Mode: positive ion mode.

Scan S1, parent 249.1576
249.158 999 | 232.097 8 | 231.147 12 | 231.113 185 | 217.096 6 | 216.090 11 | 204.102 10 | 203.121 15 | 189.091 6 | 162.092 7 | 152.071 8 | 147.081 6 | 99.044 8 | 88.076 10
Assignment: Ion formula C12H22N2NaO2+; adduct and structure open. This ion alone may not settle the call. Eluted at 3.0 min.

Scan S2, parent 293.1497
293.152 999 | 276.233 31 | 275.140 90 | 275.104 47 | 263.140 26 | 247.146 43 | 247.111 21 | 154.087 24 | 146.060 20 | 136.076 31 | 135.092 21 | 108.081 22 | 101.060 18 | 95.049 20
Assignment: Ion formula probably C15H21N2O4+. Eluted at 2.6 min.
Fragment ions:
- m/z 293.152 precursor
- m/z 275.140 C15H19N2O3+ loss of H2O
- m/z 263.140 C14H19N2O3+ loss of CH2O
- m/z 154.087 C8H12NO2+ loss of C7H9NO2
- m/z 146.060 C9H8NO+ loss of C6H13NO3
- m/z 136.076 C8H10NO+ loss of C7H11NO3
- m/z 135.092 C8H11N2+ loss of C7H10O4
- m/z 108.081 C7H10N+ loss of C8H11NO4
- m/z 101.060 C5H9O2+ loss of C10H12N2O2
- m/z 95.049 C6H7O+ loss of C9H14N2O3

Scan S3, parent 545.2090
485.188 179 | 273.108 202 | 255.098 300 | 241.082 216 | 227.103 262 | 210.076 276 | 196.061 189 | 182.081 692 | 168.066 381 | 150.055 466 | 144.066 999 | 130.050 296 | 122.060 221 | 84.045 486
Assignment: Ion formula probably C22H33N4O12+. Eluted at 2.9 min.
Fragment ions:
- m/z 485.188 C20H29N4O10+ loss of C2H4O2
- m/z 273.108 C11H17N2O6+
- m/z 255.098 C11H15N2O5+
- m/z 241.082 C10H13N2O5+
- m/z 227.103 C10H15N2O4+
- m/z 210.076 C10H12NO4+
- m/z 196.061 C9H10NO4+
- m/z 182.081 C9H12NO3+
- m/z 168.066 C8H10NO3+
- m/z 150.055 C8H8NO2+
- m/z 144.066 C6H10NO3+
- m/z 130.050 C5H8NO3+
- m/z 122.060 C7H8NO+
- m/z 84.045 C4H6NO+

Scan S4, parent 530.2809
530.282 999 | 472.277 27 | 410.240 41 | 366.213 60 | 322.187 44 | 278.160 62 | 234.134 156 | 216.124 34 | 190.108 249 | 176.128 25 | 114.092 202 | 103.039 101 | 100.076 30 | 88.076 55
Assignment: C22H44NO13+; most likely C22H43NO13 as [M+H]+. No structure assigned. Eluted at 3.5 min.
Fragment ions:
- m/z 530.282 precursor
- m/z 472.277 C20H42NO11+ loss of C2H2O2
- m/z 410.240 C18H36NO9+ loss of C4H8O4
- m/z 366.213 C16H32NO8+ loss of C6H12O5
- m/z 322.187 C14H28NO7+
- m/z 278.160 C12H24NO6+
- m/z 234.134 C10H20NO5+
- m/z 216.124 C10H18NO4+
- m/z 190.108 C8H16NO4+
- m/z 176.128 C8H18NO3+
- m/z 114.092 C6H12NO+
- m/z 103.039 C4H7O3+
- m/z 100.076 C5H10NO+
- m/z 88.076 C4H10NO+

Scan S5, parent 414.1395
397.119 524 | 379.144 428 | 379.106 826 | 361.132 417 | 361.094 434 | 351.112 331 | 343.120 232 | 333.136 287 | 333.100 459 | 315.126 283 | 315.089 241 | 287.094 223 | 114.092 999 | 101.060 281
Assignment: Ion formula C18H24NO10+; adduct and structure open. This scan alone may not settle the call. Eluted at 2.7 min.

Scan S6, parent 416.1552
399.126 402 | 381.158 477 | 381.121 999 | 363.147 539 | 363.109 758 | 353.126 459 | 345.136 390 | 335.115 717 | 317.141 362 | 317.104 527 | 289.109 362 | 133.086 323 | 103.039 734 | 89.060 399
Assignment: Ion formula C18H26NO10+; adduct and structure open. This scan alone may not settle the call. Eluted at 3.5 min.

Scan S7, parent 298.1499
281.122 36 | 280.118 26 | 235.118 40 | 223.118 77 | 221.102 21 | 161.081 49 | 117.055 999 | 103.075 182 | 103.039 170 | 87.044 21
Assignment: [M+NH4]+ of C11H20O8; best candidate, uncertain: COC(=O)COCCOCCOCCOCC(=O)O. Eluted at 3.3 min.
Fragment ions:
- m/z 235.118 C10H19O6+ loss of CH5NO2
- m/z 223.118 C9H19O6+ loss of C2H5NO2
- m/z 161.081 C7H13O4+ loss of C4H11NO4
- m/z 117.055 C5H9O3+ loss of C6H15NO5
- m/z 103.075 C5H11O2+ loss of C6H13NO6
- m/z 103.039 C4H7O3+ loss of C7H17NO5
Candidates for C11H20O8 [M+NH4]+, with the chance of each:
- COC(=O)COCCOCCOCCOCC(=O)O 57%
- something else 43%

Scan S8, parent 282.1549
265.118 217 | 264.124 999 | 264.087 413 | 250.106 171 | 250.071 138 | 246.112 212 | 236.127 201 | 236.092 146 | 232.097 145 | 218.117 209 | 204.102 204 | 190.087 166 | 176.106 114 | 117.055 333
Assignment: Ion formula probably C11H24NO7+. This spectrum alone may not be enough to confirm it. Eluted at 3.2 min.

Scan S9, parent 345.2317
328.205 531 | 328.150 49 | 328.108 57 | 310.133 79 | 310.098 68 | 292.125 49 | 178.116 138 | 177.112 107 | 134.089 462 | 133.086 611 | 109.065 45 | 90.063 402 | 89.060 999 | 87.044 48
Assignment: [M+NH4]+ of C14H30O8, probably heptaethylene glycol, OCCOCCOCCOCCOCCOCCOCCO. Likely class: Organooxygen compounds. What was isolated is the M+1 isotope of that ion. Eluted at 3.4 min.

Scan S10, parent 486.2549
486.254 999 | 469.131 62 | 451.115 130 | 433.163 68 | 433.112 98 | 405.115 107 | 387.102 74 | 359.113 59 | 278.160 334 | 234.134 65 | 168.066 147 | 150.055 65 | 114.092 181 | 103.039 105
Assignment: By mass alone: 168.066 C8H10NO3+, 114.092 C6H12NO+, 103.039 C4H7O3+. Eluted at 3.4 min.

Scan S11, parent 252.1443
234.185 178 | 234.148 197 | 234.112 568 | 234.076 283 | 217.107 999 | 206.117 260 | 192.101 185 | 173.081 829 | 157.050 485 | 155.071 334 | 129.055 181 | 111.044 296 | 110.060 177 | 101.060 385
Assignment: [M+NH4]+ of C10H18O6; a weak lead is bis(2-hydroxyethyl) hexanedioate, O=C(CCCCC(=O)OCCO)OCCO or something close to it. Eluted at 3.6 min.
Fragment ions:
- m/z 217.107 C10H17O5+ loss of H2O + NH3
- m/z 173.081 C8H13O4+ loss of C2H9NO2
- m/z 157.050 C7H9O4+ loss of C3H13NO2
- m/z 155.071 C8H11O3+ loss of C2H11NO3
- m/z 129.055 C6H9O3+ loss of C4H13NO3
- m/z 111.044 C6H7O2+ loss of C4H15NO4
- m/z 101.060 C5H9O2+ loss of C5H13NO4
Candidates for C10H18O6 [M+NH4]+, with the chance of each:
- bis(2-hydroxyethyl) hexanedioate, O=C(CCCCC(=O)OCCO)OCCO 11%
- 6-[2-(2-hydroxyethoxy)ethoxy]-6-oxohexanoic acid, O=C(O)CCCCC(=O)OCCOCCO 5%
- something else 84%

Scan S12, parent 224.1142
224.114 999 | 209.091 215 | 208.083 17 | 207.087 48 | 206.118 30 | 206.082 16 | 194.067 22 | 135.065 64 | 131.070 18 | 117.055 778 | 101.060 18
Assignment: C9H14N5O2+; most likely C9H13N5O2 as [M+H]+. No structure assigned. Eluted at 3.4 min.

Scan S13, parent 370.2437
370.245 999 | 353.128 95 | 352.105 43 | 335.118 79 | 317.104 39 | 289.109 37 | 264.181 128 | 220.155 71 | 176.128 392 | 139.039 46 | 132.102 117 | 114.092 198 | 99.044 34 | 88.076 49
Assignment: C16H36NO8+; most likely C16H35NO8 as [M+H]+. No structure assigned. Eluted at 2.5 min.
Fragment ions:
- m/z 370.245 precursor
- m/z 264.181 C12H26NO5+ loss of C4H10O3
- m/z 220.155 C10H22NO4+ loss of C6H14O4
- m/z 176.128 C8H18NO3+ loss of C8H18O5
- m/z 139.039 C7H7O3+
- m/z 132.102 C6H14NO2+
- m/z 114.092 C6H12NO+
- m/z 99.044 C5H7O2+
- m/z 88.076 C4H10NO+

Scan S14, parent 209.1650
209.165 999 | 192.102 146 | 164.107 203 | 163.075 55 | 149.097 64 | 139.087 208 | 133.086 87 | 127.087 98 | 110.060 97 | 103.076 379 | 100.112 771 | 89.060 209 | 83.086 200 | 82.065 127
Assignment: Ion formula probably C12H21N2O+. Eluted at 3.0 min.
Fragment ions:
- m/z 209.165 precursor
- m/z 164.107 C10H14NO+ loss of C2H7N
- m/z 149.097 C10H13O+ loss of C2H8N2
- m/z 139.087 C7H11N2O+ loss of C5H10
- m/z 127.087 C6H11N2O+ loss of C6H10
- m/z 110.060 C6H8NO+ loss of C6H13N
- m/z 100.112 C6H14N+ loss of C6H7NO
- m/z 83.086 C6H11+ loss of C6H10N2O
- m/z 82.065 C5H8N+ loss of C7H13NO

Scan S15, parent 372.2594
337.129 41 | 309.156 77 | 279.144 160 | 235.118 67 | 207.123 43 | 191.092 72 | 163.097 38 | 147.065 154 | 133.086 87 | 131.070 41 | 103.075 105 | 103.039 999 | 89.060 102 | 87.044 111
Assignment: C16H38NO8+; most likely C16H34O8 as [M+NH4]+. No structure assigned. Eluted at 3.4 min.
Fragment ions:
- m/z 191.092 C8H15O5+ loss of C8H23NO3
- m/z 147.065 C6H11O4+
- m/z 133.086 C6H13O3+
- m/z 131.070 C6H11O3+
- m/z 103.075 C5H11O2+
- m/z 103.039 C4H7O3+
- m/z 89.060 C4H9O2+
- m/z 87.044 C4H7O2+
Candidates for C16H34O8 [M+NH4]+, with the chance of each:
- CCOCCOCCOCCOCCOCCOCCOCCO 13%
- something else 87%

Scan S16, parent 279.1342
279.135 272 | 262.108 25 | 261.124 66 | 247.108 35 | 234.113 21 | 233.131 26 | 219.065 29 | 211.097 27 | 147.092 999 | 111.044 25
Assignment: [M+H]+ of C14H18N2O4; best candidate, uncertain: alpha-ribazole, Cc1cc2ncn(C3OC(CO)C(O)C3O)c2cc1C. Eluted at 3.3 min.
Fragment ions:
- m/z 279.135 precursor
- m/z 261.124 C14H17N2O3+ loss of H2O
- m/z 147.092 C9H11N2+ loss of C5H8O4
Candidates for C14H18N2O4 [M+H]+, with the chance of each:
- alpha-ribazole, Cc1cc2ncn(C3OC(CO)C(O)C3O)c2cc1C 66%
- something else 34%

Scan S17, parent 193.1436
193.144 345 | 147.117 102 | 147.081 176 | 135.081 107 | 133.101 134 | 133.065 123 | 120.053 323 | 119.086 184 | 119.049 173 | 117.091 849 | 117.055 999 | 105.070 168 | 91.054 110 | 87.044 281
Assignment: C9H21O4+; most likely C9H20O4 as [M+H]+. No structure assigned. Eluted at 3.5 min.

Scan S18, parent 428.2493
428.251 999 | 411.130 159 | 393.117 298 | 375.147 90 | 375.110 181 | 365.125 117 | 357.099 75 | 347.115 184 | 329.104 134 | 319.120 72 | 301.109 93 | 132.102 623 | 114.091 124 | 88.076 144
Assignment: Ion formula probably C18H38NO10+. This ion alone may not settle the call. Eluted at 3.0 min.

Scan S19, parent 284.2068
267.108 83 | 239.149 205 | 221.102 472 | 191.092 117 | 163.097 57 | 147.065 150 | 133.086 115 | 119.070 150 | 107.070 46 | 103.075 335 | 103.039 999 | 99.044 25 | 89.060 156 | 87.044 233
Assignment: Ion formula probably C12H30NO6+. Eluted at 2.6 min.
Fragment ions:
- m/z 239.149 C10H23O6+ loss of C2H7N
- m/z 147.065 C6H11O4+ loss of C6H19NO2
- m/z 133.086 C6H13O3+ loss of C6H17NO3
- m/z 119.070 C5H11O3+ loss of C7H19NO3
- m/z 107.070 C4H11O3+ loss of C8H19NO3
- m/z 103.075 C5H11O2+ loss of C7H19NO4
- m/z 103.039 C4H7O3+ loss of C8H23NO3
- m/z 89.060 C4H9O2+ loss of C8H21NO4
- m/z 87.044 C4H7O2+ loss of C8H23NO4

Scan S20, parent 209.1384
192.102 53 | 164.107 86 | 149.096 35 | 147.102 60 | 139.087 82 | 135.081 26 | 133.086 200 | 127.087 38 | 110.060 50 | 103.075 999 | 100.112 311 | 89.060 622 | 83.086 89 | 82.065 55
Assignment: [M+H]+ of C9H20O5; best candidate, uncertain: COCCOCCOCCOCCO. Eluted at 3.0 min.
Fragment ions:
- m/z 147.102 C7H15O3+ loss of C2H6O2
- m/z 133.086 C6H13O3+ loss of C3H8O2
- m/z 103.075 C5H11O2+ loss of C4H10O3
- m/z 89.060 C4H9O2+ loss of C5H12O3
- m/z 83.086 C6H11+ loss of C3H10O5
Candidates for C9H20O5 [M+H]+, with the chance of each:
- COCCOCCOCCOCCO 57%
- something else 43%

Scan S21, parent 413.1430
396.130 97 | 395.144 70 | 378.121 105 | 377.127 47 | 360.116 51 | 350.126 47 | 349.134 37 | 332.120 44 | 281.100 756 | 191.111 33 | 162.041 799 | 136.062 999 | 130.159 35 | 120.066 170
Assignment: [M+H]+ of C15H20N6O8, probably N6-Threonylcarbamoyladenosine, CC(O)C(NC(=O)Nc1ncnc2c1ncn2C1OC(CO)C(O)C1O)C(=O)O. Likely class: Purine nucleosides. Eluted at 3.1 min.
Fragment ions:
- m/z 360.116 C12H18N5O8+ loss of C3H3N
- m/z 332.120 C11H18N5O7+ loss of C4H3NO
- m/z 281.100 C10H13N6O4+ loss of C5H8O4
- m/z 162.041 C6H4N5O+
- m/z 136.062 C5H6N5+ protonated adenine
- m/z 120.066 C4H10NO3+
Candidates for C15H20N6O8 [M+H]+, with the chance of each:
- N6-Threonylcarbamoyladenosine, CC(O)C(NC(=O)Nc1ncnc2c1ncn2C1OC(CO)C(O)C1O)C(=O)O 73%
- something else 27%

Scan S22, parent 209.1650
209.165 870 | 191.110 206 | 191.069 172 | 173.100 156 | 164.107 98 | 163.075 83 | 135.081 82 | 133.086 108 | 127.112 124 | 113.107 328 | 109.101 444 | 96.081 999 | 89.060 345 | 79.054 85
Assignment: Ion formula probably C12H21N2O+. This scan alone may not settle the call. Eluted at 2.5 min.
Fragment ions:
- m/z 209.165 precursor
- m/z 164.107 C10H14NO+ loss of C2H7N
- m/z 135.081 C9H11O+ loss of C3H10N2
- m/z 127.112 C8H15O+ loss of C4H6N2
- m/z 113.107 C6H13N2+ loss of C6H8O
- m/z 109.101 C8H13+ loss of C4H8N2O
- m/z 96.081 C6H10N+ loss of C6H11NO
- m/z 79.054 C6H7+ loss of C6H14N2O

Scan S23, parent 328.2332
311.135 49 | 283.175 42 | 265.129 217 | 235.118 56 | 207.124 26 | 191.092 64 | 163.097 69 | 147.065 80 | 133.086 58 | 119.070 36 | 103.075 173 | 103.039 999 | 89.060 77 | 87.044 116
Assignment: C14H34NO7+; most likely C14H30O7 as [M+NH4]+. No structure assigned. Eluted at 3.0 min.
Fragment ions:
- m/z 283.175 C12H27O7+ loss of C2H7N
- m/z 163.097 C7H15O4+ loss of C7H19NO3
- m/z 147.065 C6H11O4+ loss of C8H23NO3
- m/z 133.086 C6H13O3+ loss of C8H21NO4
- m/z 103.075 C5H11O2+
- m/z 103.039 C4H7O3+
- m/z 89.060 C4H9O2+
- m/z 87.044 C4H7O2+

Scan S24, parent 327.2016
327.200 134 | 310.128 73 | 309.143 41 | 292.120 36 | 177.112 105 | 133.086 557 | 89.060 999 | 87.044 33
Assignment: Likely heptaethylene glycol, OCCOCCOCCOCCOCCOCCOCCO or a close isomer (C14H30O8, [M+H]+). Eluted at 3.4 min.
Fragment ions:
- m/z 327.200 precursor
- m/z 177.112 C8H17O4+ loss of C6H14O4
- m/z 133.086 C6H13O3+ loss of C8H18O5
- m/z 89.060 C4H9O2+
Candidates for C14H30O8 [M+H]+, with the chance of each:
- heptaethylene glycol, OCCOCCOCCOCCOCCOCCOCCO 14%
- something else 86%

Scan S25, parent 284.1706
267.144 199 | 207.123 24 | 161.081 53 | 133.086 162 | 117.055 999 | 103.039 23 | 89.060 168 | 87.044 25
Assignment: [M+NH4]+ of C11H22O7; best candidate, uncertain: COC(=O)COCCOCCOCCOCCO. Likely class: Carboxylic acids and derivatives. Eluted at 3.5 min.
Fragment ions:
- m/z 267.144 C11H23O7+ loss of NH3
- m/z 133.086 C6H13O3+ loss of C5H13NO4
- m/z 117.055 C5H9O3+ loss of C6H17NO4
- m/z 89.060 C4H9O2+ loss of C7H17NO5
Candidates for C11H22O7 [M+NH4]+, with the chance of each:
- COC(=O)COCCOCCOCCOCCO 69%
- something else 31%

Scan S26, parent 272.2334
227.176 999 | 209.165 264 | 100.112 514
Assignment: Ion formula probably C14H30N3O2+. This scan alone may not settle the call. Eluted at 3.1 min.
Fragment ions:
- m/z 227.176 C12H23N2O2+ loss of C2H7N
- m/z 209.165 C12H21N2O+ loss of C2H9NO
- m/z 100.112 C6H14N+ loss of C8H16N2O2

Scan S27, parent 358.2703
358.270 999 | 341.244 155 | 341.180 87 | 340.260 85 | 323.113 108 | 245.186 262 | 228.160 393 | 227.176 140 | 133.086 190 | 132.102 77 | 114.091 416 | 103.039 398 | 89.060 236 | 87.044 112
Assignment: [M+H]+ of C18H35N3O4; best candidate, uncertain: 6-[6-(6-aminohexanoylamino)hexanoylamino]hexanoic acid, NCCCCCC(=O)NCCCCCC(=O)NCCCCCC(=O)O. Eluted at 3.4 min.
Fragment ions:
- m/z 358.270 precursor
- m/z 341.244 C18H33N2O4+ loss of NH3
- m/z 340.260 C18H34N3O3+ loss of H2O
- m/z 245.186 C12H25N2O3+ loss of C6H11NO
- m/z 228.160 C12H22NO3+ loss of C6H14N2O
- m/z 227.176 C12H23N2O2+ loss of C6H13NO2
- m/z 132.102 C6H14NO2+
- m/z 114.091 C6H12NO+
- m/z 103.039 C4H7O3+
- m/z 87.044 C4H7O2+
Candidates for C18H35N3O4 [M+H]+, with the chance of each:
- 6-[6-(6-aminohexanoylamino)hexanoylamino]hexanoic acid, NCCCCCC(=O)NCCCCCC(=O)NCCCCCC(=O)O 68%
- something else 32%

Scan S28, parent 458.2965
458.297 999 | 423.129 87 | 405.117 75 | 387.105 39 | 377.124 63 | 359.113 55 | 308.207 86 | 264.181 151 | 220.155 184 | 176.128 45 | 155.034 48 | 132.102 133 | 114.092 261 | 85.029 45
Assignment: Ion formula probably C20H44NO10+. Eluted at 3.2 min.
Fragment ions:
- m/z 458.297 precursor
- m/z 308.207 C14H30NO6+ loss of C6H14O4
- m/z 264.181 C12H26NO5+ loss of C8H18O5
- m/z 220.155 C10H22NO4+
- m/z 176.128 C8H18NO3+
- m/z 155.034 C7H7O4+
- m/z 132.102 C6H14NO2+
- m/z 114.092 C6H12NO+
- m/z 85.029 C4H5O2+

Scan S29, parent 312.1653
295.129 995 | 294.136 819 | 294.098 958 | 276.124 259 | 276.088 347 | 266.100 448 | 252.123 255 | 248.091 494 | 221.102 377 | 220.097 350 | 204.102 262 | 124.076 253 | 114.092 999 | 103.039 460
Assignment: Ion formula probably C12H26NO8+. This scan alone may not settle the call. Eluted at 2.7 min.

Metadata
Source given for the study: environmental samples
Acquired on: Q Exactive
Study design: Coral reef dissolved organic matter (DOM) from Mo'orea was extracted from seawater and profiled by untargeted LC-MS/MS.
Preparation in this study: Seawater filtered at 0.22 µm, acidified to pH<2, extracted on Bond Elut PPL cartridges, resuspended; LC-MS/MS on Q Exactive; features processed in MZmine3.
Material: seawater DOM (PPL extract)
Setting: coral reef, Mo'orea
Method: Q Exactive LC-MS/MS, PPL extract
Data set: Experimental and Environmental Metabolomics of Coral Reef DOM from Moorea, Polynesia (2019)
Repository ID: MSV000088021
